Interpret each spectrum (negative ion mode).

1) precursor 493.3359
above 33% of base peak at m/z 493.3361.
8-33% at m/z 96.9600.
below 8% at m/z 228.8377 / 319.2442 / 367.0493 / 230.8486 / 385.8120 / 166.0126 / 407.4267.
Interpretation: [M-H]- of C29H50O4S; probably beta-Sitosteryl sulfate, CCC(CCC(C)C1CCC2C3CC=C4CC(OS(=O)(=O)O)CCC4(C)C3CCC12C)C(C)C or a near isomer. Class: Steroids and steroid derivatives. Confidence 0.74. It comes off at 9.3 min. CE 30.
Ranked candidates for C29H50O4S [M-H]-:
beta-Sitosteryl sulfate, CCC(CCC(C)C1CCC2C3CC=C4CC(OS(=O)(=O)O)CCC4(C)C3CCC12C)C(C)C 49%
CCC(CCC(C)C1CCC2C3=CCC4CC(OS(=O)(=O)O)CCC4(C)C3CCC21C)C(C)C 8%
CC(C)CCCC(C)C1CCC2(C)C3CC=C4CC(OS(=O)(=O)O)CCC4(C)C3(C)CCC12C 4%
CCC(CCC(C)C1CCC2C3C=CC4CC(OS(=O)(=O)O)CCC4(C)C3CCC12C)C(C)C 4%
something else 35%
Assigned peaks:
493.3361 C29H49O4S- (precursor)
96.9600 HO4S-

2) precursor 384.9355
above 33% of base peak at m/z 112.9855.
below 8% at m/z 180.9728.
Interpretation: Likely salt cluster ion: C6O6F9Na2-. Confidence 0.96. It comes off at 9.4 min. CE 30.

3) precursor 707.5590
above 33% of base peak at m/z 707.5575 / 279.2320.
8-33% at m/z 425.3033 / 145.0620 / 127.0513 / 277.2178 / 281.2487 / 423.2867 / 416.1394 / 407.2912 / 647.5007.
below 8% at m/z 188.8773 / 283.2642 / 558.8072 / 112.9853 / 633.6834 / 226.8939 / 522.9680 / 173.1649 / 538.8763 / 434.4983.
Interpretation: Best ion formula, uncertain: C41H75N2O7-. This scan alone may not settle the call. Confidence 0.72. It comes off at 9.4 min. CE 30.
Assigned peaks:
707.5575 C41H75N2O7- (precursor)
647.5007 C38H67N2O6- (C3H8O lost)
425.3033 C23H41N2O5-
423.2867 C23H39N2O5-
407.2912 C23H39N2O4-
283.2642 C18H35O2-
281.2487 C18H33O2-
279.2320 C18H31O2-
277.2178 C18H29O2-
173.1649 C9H21N2O-
145.0620 C5H9N2O3-
127.0513 C5H7N2O2-

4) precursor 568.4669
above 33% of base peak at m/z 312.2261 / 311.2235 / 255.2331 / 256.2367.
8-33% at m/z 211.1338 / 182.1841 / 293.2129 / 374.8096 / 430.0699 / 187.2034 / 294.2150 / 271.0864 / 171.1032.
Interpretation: The ion is C34H63O6-. What was isolated is the M+1 isotope of that ion. Confidence 0.97. It comes off at 9.4 min. CE 30.

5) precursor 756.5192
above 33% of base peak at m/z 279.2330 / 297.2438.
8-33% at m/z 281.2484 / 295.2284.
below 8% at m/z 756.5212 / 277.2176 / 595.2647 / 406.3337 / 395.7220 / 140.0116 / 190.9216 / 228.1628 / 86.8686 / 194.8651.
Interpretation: C41H75NO9P-; most likely C41H76NO9P as [M-H]-. No structure assigned. Class: Glycerophospholipids. Confidence 0.96. It comes off at 9.4 min. CE 30.
Assigned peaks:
756.5212 C41H75NO9P- (precursor)
406.3337 C25H44NO3-
297.2438 C18H33O3-
295.2284 C18H31O3-
281.2484 C18H33O2-
279.2330 C18H31O2-
277.2176 C18H29O2-
140.0116 C2H7NO4P-

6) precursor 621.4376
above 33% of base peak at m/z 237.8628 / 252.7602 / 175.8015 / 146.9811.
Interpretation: Best ion formula, uncertain: C36H61O8-. This scan alone may not settle the call. Some main peaks are unassigned, so the spectrum may be mixed. It comes off at 9.3 min. CE 30.

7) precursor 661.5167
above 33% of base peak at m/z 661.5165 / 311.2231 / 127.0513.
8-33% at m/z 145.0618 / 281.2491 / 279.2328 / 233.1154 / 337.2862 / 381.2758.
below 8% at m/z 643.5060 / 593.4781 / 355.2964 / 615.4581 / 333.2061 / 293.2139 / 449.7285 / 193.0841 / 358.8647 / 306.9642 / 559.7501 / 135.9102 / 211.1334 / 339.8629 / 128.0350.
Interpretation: Best ion formula, uncertain: C39H69N2O6-. Confidence 0.58. It comes off at 9.4 min. CE 30.
Ranked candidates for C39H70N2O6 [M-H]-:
CCCCCC=CCC=CCCCCCCCC(=O)OC(CCCCCCCC)CCCCCCC(=O)NC(CCC(N)=O)C(=O)O (in silico) 9%
CCCCCC=CCC=CCCCCCCCC(=O)OC(CCCCCCC)CCCCCCCC(=O)NC(CCC(N)=O)C(=O)O (in silico) 3%
something else 88%
Assigned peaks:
661.5165 C39H69N2O6- (precursor)
643.5060 C39H67N2O5- (H2O lost)
593.4781 C36H65O6- (C3H4N2 lost)
381.2758 C21H37N2O4-
355.2964 C20H39N2O3-
337.2862 C20H37N2O2-
333.2061 C20H29O4-
311.2231 C18H31O4-
293.2139 C18H29O3-
281.2491 C18H33O2-
279.2328 C18H31O2-
233.1154 C9H17N2O5-
211.1334 C12H19O3-
193.0841 C6H13N2O5-
145.0618 C5H9N2O3-
128.0350 C5H6NO3-
127.0513 C5H7N2O2-

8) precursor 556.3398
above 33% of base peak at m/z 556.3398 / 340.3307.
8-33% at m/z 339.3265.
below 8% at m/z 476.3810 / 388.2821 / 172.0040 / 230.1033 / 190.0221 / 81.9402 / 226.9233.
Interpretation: The ion is C30H51O7S-. What was isolated is the M+1 isotope of that ion. It comes off at 9.3 min. CE 30.

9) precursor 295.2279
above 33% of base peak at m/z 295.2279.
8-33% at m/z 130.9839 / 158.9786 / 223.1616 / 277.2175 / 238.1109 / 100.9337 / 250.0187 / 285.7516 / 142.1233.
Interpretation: The ion is C18H31O3-. This scan alone may not settle the call. It comes off at 9.4 min. CE 30.

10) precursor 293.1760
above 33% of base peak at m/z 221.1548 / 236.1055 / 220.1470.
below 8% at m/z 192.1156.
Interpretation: Formula candidates: C17H25O4-, score 0.86. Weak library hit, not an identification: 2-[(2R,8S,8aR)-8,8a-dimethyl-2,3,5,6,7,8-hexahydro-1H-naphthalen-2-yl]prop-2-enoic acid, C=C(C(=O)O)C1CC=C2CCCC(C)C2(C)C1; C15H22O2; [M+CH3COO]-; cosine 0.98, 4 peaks. It comes off at 9.4 min. CE 30.

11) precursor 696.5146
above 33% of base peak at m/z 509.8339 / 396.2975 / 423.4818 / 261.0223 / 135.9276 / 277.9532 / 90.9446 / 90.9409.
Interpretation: Reads as inorganic or metal-containing ion. Confidence 0.65. It comes off at 9.3 min. CE 30.

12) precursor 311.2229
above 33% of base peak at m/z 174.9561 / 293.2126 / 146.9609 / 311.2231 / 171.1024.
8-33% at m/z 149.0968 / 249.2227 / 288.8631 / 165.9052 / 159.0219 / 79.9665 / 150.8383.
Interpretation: Best ion formula, uncertain: C18H31O4-. It comes off at 9.3 min. CE 30.

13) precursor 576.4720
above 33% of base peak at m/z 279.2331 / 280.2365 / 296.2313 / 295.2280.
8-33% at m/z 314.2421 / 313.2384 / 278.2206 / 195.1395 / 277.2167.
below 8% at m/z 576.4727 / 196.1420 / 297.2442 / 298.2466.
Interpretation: The ion is C36H63O5-. What was isolated is the M+1 isotope of that ion. It comes off at 9.3 min. CE 30.

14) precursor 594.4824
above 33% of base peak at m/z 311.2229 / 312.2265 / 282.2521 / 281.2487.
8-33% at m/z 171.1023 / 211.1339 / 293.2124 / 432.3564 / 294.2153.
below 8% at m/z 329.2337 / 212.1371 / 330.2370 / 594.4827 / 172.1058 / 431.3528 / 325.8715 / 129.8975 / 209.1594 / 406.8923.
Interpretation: The ion is C36H65O6-. Class: Fatty Acyls. What was isolated is the M+1 isotope of that ion. Confidence 0.98. It comes off at 9.4 min. CE 30.

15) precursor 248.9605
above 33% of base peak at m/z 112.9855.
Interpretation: Reads as inorganic or metal-containing ion. Confidence 0.65. It comes off at 9.3 min. CE 30.

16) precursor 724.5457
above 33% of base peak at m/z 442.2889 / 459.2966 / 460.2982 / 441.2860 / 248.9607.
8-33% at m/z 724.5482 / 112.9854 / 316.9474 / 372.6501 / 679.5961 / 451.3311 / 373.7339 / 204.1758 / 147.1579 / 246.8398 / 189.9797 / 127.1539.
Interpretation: Best ion formula, uncertain: C42H75O9-. What was isolated is the M+1 isotope of that ion. It comes off at 9.3 min. CE 30.

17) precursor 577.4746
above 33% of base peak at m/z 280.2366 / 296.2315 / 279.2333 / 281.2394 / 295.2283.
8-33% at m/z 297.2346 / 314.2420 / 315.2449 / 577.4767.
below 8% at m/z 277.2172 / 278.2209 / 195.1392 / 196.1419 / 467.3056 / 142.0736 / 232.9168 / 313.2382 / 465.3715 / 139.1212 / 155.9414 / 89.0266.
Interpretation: Best ion formula, uncertain: C36H63O5-. What was isolated is the M+2 isotope of that ion. It comes off at 9.4 min. CE 30.

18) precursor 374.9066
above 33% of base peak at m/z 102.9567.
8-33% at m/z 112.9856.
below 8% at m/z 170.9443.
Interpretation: Likely salt cluster ion: C5H5O10ClNa5-. Confidence 0.97. It comes off at 9.4 min. CE 30.

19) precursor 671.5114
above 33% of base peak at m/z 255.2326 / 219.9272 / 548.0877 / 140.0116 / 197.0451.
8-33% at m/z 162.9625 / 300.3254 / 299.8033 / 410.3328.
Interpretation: Best ion formula, uncertain: C38H71O9-. This scan alone may not settle the call. Some main peaks are unassigned, so the spectrum may be mixed. It comes off at 9.3 min. CE 30.

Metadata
Organism or sample type: Helicoverpa armigera
Acquired on: Thermo Fusion Tribrid Orbitrap
Sample metadata: method: negative mode; material: whole larvae; medium: artificial diet; time: late response (48 h); treatment: artificial diet with rCanPI-7 protease inhibitor; chromatography: Reversed phase; ACQUITY UPLC HSS T3 (100 x 2.1mm,1.8um)
Study: Metabolic and Lipidomic Trade-offs in Helicoverpa armigera: Dynamics Under Plant Protease Inhibitor-Induced Stress
